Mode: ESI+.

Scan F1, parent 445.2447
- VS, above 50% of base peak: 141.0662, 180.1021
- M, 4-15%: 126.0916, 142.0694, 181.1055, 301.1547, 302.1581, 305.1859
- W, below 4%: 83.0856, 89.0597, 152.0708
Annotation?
Ion formula probably C23H33N4O5+. This scan alone may not settle the call. Eluted at 3.1 min.
Annotated peaks: 126.0916: C7H12NO+; 141.0662: C6H9N2O2+; 180.1021: C10H14NO2+; 301.1547: C17H21N2O3+; 305.1859: C17H25N2O3+

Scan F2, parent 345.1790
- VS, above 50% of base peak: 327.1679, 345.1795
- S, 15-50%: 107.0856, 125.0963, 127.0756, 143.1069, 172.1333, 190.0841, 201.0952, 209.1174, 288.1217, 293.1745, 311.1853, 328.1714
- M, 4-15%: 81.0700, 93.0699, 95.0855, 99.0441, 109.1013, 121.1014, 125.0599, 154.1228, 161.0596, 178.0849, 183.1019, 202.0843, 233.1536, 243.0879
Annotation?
Neutral losses: H2O to 327.1679. Fragments with one fitting formula: 172.1333 C9H18NO2+, 154.1228 C9H16NO+, 143.1069 C8H15O2+, 127.0756 C7H11O2+, 125.0963 C8H13O+, 125.0599 C7H9O2+, 121.1014 C9H13+, 109.1013 C8H13+, 107.0856 C8H11+, 99.0441 C5H7O2+, 95.0855 C7H11+, 93.0699 C7H9+, 81.0700 C6H9+. Ranked ion formulas (unconfirmed): C17H26N2NaO4+ (score 0.10, explains 81%). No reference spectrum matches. Eluted at 3.1 min.

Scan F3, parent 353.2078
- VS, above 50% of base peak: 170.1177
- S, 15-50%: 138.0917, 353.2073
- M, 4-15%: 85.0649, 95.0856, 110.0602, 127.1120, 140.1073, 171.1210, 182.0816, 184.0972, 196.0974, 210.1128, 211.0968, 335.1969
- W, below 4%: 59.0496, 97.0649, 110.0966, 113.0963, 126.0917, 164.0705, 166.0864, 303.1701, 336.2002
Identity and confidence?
Likely formula C18H28N2O5 ([M+H]+, ion C18H29N2O5+). This scan alone may not settle the call. Eluted at 3.1 min.
Annotated peaks: 85.0649: C5H9O+; 95.0856: C7H11+; 110.0602: C6H8NO+; 127.1120: C8H15O+; 138.0917: C8H12NO+; 140.1073: C8H14NO+; 170.1177: C9H16NO2+; 182.0816: C9H12NO3+; 184.0972: C9H14NO3+; 196.0974: C10H14NO3+; 210.1128: C11H16NO3+; 211.0968: C11H15O4+; 335.1969: C18H27N2O4+ loss of H2O; 353.2073: C18H29N2O5+ precursor

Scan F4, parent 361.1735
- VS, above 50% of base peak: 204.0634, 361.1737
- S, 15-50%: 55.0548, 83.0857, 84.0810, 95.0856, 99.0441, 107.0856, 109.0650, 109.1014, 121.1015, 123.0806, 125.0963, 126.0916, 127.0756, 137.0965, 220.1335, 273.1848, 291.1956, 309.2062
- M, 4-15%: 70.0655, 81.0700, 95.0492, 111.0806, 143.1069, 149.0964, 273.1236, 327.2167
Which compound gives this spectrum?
Fragments with one fitting formula: 149.0964 C10H13O+, 143.1069 C8H15O2+, 137.0965 C9H13O+, 127.0756 C7H11O2+, 126.0916 C7H12NO+, 125.0963 C8H13O+, 123.0806 C8H11O+, 121.1015 C9H13+, 111.0806 C7H11O+, 109.1014 C8H13+, 109.0650 C7H9O+, 107.0856 C8H11+, 99.0441 C5H7O2+, 95.0856 C7H11+, 95.0492 C6H7O+, 84.0810 C5H10N+, 83.0857 C6H11+, 81.0700 C6H9+, 70.0655 C4H8N+, 55.0548 C4H7+. Possible markers: 84.0810 (lysine or pipecolate immonium), 70.0655 (proline immonium). Formula: undetermined. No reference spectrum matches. Eluted at 3.1 min.

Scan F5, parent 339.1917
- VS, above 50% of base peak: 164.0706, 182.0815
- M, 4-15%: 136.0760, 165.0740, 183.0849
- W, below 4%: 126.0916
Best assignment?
Ranked ion formulas (unconfirmed): C17H27N2O5+ (score 0.72, explains 82%). If C17H27N2O5+: assigned ions: 182.0815 C9H12NO3+, 164.0706 C9H10NO2+, 136.0760 C8H10NO+. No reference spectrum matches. Eluted at 3.1 min.

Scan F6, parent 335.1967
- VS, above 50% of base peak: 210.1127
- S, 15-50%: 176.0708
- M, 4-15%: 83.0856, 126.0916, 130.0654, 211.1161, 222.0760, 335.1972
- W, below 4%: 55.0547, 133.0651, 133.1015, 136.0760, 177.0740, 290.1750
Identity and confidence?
Ion formula probably C18H27N2O4+. Eluted at 3.1 min.
Annotated peaks: 83.0856: C6H11+; 126.0916: C7H12NO+; 130.0654: C9H8N+; 176.0708: C10H10NO2+; 210.1127: C11H16NO3+; 222.0760: C11H12NO4+; 335.1972: C18H27N2O4+ precursor

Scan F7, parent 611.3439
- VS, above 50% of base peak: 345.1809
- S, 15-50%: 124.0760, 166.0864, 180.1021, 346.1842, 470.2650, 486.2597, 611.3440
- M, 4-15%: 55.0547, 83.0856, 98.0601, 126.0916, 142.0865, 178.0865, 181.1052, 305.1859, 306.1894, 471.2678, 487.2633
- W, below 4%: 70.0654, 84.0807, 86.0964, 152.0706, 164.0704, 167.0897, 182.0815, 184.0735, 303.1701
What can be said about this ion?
Likely formula C33H46N4O7 ([M+H]+, ion C33H47N4O7+). Eluted at 3.1 min.
Annotated peaks: 55.0547: C4H7+; 83.0856: C6H11+; 98.0601: C5H8NO+; 124.0760: C7H10NO+; 126.0916: C7H12NO+; 142.0865: C7H12NO2+; 166.0864: C9H12NO2+; 178.0865: C10H12NO2+; 180.1021: C10H14NO2+; 305.1859: C17H25N2O3+; 345.1809: C19H25N2O4+; 470.2650: C26H36N3O5+; 486.2597: C26H36N3O6+; 611.3440: C33H47N4O7+ precursor

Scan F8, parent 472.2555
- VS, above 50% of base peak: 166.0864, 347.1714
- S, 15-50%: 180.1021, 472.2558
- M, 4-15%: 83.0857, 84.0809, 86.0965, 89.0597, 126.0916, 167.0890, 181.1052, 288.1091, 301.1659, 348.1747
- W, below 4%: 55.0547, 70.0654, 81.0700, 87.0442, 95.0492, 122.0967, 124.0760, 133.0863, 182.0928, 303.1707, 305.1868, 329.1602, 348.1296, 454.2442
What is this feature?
Ion formula probably C24H34N5O5+. Eluted at 3.2 min.
Annotated peaks: 83.0857: C6H11+; 84.0809: C5H10N+; 86.0965: C5H12N+; 126.0916: C7H12NO+; 166.0864: C9H12NO2+; 180.1021: C10H14NO2+; 288.1091: C13H14N5O3+; 301.1659: C16H21N4O2+; 347.1714: C17H23N4O4+; 472.2558: C24H34N5O5+ precursor

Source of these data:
Organism: Homo sapiens
Instrument: Q Exactive
Study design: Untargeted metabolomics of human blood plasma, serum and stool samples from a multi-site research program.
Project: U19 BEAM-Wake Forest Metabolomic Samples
Keywords: Serum, Plasma, Fecal
Repository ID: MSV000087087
